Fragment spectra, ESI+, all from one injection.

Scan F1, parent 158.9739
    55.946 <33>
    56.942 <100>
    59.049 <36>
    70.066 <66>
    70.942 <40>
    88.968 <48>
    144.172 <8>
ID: Likely inorganic or metal-containing ion. Retention time: 28.7 min. Energy setting: 20.

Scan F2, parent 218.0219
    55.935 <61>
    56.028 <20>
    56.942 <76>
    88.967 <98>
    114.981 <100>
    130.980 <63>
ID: Likely inorganic or metal-containing ion. Retention time: 28.7 min. Energy setting: 20.

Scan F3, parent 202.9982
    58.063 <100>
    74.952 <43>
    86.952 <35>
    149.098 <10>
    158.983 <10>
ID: Likely inorganic or metal-containing ion. This scan alone may not settle the call. Retention time: 28.7 min. Energy setting: 20.

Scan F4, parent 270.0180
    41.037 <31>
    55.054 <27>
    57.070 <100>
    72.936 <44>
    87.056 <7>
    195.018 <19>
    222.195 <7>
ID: By mass alone: 57.070 C4H9+, 55.054 C4H7+. No formula scored well. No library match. Retention time: 28.7 min. Energy setting: 20.

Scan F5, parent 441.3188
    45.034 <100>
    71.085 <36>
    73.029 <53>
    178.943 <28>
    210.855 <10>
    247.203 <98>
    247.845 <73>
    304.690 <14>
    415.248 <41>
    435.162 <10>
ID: By mass alone: 73.029 C3H5O2+, 71.085 C5H11+. No formula scored well. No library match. Retention time: 28.8 min. Energy setting: 20.

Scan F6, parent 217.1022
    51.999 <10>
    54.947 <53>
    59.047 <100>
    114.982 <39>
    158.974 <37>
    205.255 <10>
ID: Likely inorganic or metal-containing ion. This scan alone may not settle the call. Retention time: 28.8 min. Energy setting: 20.

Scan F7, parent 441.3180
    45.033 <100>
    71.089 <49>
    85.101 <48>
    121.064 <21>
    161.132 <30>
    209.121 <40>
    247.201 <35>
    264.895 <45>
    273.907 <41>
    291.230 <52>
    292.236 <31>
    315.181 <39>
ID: By mass alone: 161.132 C12H17+, 121.064 C8H9O+, 85.101 C6H13+, 45.033 C2H5O+. No formula scored well. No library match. Retention time: 28.8 min. Energy setting: 20.

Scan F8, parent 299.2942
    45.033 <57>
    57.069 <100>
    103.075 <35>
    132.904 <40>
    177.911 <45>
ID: Ion formula probably C19H39O2+. This scan alone may not settle the call. Retention time: 28.8 min. Energy setting: 20.
Possible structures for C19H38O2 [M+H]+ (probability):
- FA 19:0, CCCCCCCCCCCCCCCCCCC(=O)O 11%
- Isopropyl palmitate, CCCCCCCCCCCCCCCC(=O)OC(C)C 3%
- Methyl stearate, CCCCCCCCCCCCCCCCCC(=O)OC 3%
- none of these 83%
Peak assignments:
- 45.033 C2H5O+
- 57.069 C4H9+
- 103.075 C5H11O2+

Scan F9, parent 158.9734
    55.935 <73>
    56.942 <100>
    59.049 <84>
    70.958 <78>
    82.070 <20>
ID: Likely iron adduct ion: FeC4H7O3+. Retention time: 28.8 min. Energy setting: 20.

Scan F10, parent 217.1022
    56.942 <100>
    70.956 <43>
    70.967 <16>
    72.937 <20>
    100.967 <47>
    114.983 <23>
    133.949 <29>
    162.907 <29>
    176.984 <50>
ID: Likely inorganic or metal-containing ion. This scan alone may not settle the call. Retention time: 28.8 min. Energy setting: 20.

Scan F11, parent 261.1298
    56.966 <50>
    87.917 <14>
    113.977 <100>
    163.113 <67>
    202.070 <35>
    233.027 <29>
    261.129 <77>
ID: Composition C10H22NaO6+; not identified further. This ion alone may not settle the call. Much of the strong signal is not assigned to this ion. Retention time: 28.8 min. Energy setting: 20.

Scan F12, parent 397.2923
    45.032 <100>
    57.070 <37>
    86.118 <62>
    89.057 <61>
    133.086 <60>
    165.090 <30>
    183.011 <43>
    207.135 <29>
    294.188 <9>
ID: By mass alone: 133.086 C6H13O3+, 57.070 C4H9+. Commonly read as 133.086 (polyethylene glycol unit), though other structures fit. No formula scored well. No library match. Retention time: 28.8 min. Energy setting: 20.

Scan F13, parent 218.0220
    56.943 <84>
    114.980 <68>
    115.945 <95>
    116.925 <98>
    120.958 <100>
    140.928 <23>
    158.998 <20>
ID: Likely inorganic or metal-containing ion. Retention time: 28.8 min. Energy setting: 20.

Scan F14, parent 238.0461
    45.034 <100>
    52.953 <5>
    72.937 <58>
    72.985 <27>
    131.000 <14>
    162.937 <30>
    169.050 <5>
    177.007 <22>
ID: By mass alone: 169.050 C9H5N4+, 45.034 C2H5O+. No formula scored well. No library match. Retention time: 28.8 min. Energy setting: 20.

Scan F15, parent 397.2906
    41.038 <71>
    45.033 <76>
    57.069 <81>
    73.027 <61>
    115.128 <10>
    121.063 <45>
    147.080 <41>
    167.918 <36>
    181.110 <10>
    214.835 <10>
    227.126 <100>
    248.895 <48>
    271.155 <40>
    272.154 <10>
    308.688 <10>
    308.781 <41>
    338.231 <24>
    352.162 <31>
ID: By mass alone: 57.069 C4H9+, 45.033 C2H5O+, 41.038 C3H5+. No formula scored well. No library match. Retention time: 28.8 min. Energy setting: 20.

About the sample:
Species: Homo sapiens
Acquired on: Bruker TIMS tof MS
Material: urine
Extract: FASP residue (concentrate)
This injection: chromatography: Reversed phase; Bruker Intensity Solo 1.8 C18-2 (2.1 × 100 mm 1.8 μm 90 Å)
Title: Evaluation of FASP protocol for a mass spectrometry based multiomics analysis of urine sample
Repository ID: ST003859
